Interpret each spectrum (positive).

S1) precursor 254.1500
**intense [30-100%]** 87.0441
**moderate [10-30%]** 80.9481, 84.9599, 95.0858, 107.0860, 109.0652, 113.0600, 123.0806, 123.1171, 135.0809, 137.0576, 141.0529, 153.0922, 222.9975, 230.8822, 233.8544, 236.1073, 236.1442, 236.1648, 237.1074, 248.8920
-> Ranked ion formulas (unconfirmed): C12H20N3O3+ (score 0.08, explains 49%). Small ions: 135.0809 C9H11O+, 123.1171 C9H15+, 113.0600 C6H9O2+, 109.0652 C7H9O+, 107.0860 C8H11+, 95.0858 C7H11+, 87.0441 C4H7O2+. Eluted at 2.8 min.

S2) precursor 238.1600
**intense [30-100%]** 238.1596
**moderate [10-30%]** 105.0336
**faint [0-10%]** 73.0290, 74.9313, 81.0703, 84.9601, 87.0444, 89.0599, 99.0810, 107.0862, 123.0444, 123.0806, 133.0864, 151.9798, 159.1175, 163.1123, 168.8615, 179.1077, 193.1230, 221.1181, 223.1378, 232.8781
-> Small ions: 159.1175 C12H15+, 107.0862 C8H11+, 89.0599 C4H9O2+, 81.0703 C6H9+. Often a marker: 89.0599 (polyethylene glycol unit); isomers are possible. Eluted at 2.8 min.

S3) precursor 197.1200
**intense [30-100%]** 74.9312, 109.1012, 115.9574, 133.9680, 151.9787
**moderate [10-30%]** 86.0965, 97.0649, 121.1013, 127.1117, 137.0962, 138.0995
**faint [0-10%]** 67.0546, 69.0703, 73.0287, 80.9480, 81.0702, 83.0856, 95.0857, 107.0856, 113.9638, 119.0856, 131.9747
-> Not annotated. Eluted at 2.8 min.

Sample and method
Source given for the study: environmental samples
MS platform: Q Exactive
Preparation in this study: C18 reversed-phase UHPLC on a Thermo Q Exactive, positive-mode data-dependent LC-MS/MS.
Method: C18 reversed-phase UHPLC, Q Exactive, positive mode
Dataset: EMP 500 Metabolomics
